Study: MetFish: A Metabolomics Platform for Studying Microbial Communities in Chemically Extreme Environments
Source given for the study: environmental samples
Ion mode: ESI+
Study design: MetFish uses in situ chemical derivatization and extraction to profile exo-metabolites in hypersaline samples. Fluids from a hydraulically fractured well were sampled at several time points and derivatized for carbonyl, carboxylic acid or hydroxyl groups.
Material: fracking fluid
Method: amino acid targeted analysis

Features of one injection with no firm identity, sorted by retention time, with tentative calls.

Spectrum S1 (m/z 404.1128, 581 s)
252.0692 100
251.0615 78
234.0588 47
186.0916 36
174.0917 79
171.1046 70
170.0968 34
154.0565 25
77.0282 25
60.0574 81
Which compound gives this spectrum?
Candidate ion formulas, none certain: C15H22N3O8S+, score 0.50.

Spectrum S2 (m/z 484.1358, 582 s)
484.1371 47 C24H26N3O4S2+ precursor
469.1127 24
331.0420 44
313.0315 43 C12H13N2O4S2+
250.0773 100 C12H14N2O2S+•
218.0512 39 C11H10N2OS+•
185.1077 32 C12H13N2+
174.0916 22
171.1046 52
170.0967 57
Which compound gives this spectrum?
Tentatively CN(C)c1cccc2c(S(=O)(=O)NS(=O)(=O)c3cccc4c(N(C)C)cccc34)cccc12 (C24H25N3O4S2, [M+H]+).
Candidates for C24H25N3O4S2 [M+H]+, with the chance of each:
CN(C)c1cccc2c(S(=O)(=O)NS(=O)(=O)c3cccc4c(N(C)C)cccc34)cccc12: 0.56
something else: 0.44

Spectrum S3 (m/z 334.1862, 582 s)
186.0919 100 C12H12NO+
174.0918 50
172.0760 49 C11H10NO+
169.0865 45 C9H13O3+
123.0808 44 C8H11O+
115.0759 43 C6H11O2+
113.0603 40 C6H9O2+
109.0653 40 C7H9O+
99.0447 40 C5H7O2+
97.0655 66 C6H9O+
Annotation?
Tentative composition C15H28NO7+.

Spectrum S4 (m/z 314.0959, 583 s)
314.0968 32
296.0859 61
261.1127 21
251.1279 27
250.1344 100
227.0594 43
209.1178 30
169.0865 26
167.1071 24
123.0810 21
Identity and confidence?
Neutral losses: H2O to 296.0859. Low-mass fragments fit 123.0810 C8H11O+.

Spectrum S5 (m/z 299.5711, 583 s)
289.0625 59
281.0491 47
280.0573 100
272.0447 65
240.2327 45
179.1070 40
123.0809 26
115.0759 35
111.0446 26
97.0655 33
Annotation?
Low-mass fragments fit 97.0655 C6H9O+.

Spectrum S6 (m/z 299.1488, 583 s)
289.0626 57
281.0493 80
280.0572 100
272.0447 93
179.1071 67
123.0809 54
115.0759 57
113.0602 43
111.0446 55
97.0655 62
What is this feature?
Low-mass fragments fit 123.0809 C8H11O+, 115.0759 C6H11O2+, 113.0602 C6H9O2+, 111.0446 C6H7O2+, 97.0655 C6H9O+.

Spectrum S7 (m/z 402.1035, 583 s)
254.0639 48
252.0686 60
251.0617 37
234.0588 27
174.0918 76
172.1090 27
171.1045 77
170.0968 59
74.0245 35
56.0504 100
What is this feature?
Low-mass fragments fit 74.0245 C2H4NO2+, 56.0504 C3H6N+. Candidate ion formulas, none certain: C17H24NO6S2+, score 0.08.

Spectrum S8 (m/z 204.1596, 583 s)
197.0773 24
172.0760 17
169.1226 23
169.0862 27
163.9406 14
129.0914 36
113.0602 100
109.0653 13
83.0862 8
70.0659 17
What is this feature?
Tentative composition C10H22NO3+. This spectrum alone may not be enough to confirm it. Some main peaks are unassigned, so the spectrum may be mixed.

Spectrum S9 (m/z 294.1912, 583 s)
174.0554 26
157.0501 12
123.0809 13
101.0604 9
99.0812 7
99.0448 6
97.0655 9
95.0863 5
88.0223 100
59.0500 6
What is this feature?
Tentative composition C13H28NO6+. Another ion of the same compound would help confirm this. Some main peaks are unassigned, so the spectrum may be mixed.

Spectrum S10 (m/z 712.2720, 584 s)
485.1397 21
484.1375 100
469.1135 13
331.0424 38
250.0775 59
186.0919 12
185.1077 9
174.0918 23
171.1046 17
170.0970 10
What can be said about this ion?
Unassigned.

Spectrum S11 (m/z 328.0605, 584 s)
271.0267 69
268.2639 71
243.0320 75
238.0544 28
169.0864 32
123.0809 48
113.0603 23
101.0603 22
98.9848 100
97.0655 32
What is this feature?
Low-mass fragments fit 123.0809 C8H11O+, 113.0603 C6H9O2+, 101.0603 C5H9O2+, 97.0655 C6H9O+.

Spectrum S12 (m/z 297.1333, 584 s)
297.1346 59 C15H21O6+ precursor
219.1018 45 C13H15O3+
209.1177 65 C12H17O3+
203.0712 35 C12H11O3+
167.1071 78 C10H15O2+
123.0810 46 C8H11O+
111.0446 56 C6H7O2+
109.0654 47 C7H9O+
88.0222 100
69.0456 48
Which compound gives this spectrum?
C15H21O6+; most likely C15H20O6 as [M+H]+. No structure assigned.

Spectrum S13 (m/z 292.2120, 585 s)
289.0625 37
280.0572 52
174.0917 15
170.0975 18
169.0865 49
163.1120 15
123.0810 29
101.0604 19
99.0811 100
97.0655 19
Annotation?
The ion is C14H30NO5+. Another ion of the same compound would help confirm this.

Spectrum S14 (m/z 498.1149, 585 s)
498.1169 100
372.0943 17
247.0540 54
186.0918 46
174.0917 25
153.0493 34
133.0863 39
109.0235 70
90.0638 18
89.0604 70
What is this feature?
Low-mass fragments fit 89.0604 C4H9O2+. Possible markers: 89.0604 (polyethylene glycol unit).

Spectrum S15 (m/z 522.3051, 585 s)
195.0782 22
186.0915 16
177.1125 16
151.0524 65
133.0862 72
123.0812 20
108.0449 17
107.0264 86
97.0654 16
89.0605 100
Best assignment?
Low-mass fragments fit 123.0812 C8H11O+, 108.0449 C6H6NO+, 97.0654 C6H9O+, 89.0605 C4H9O2+. Possible markers: 89.0605 (polyethylene glycol unit).
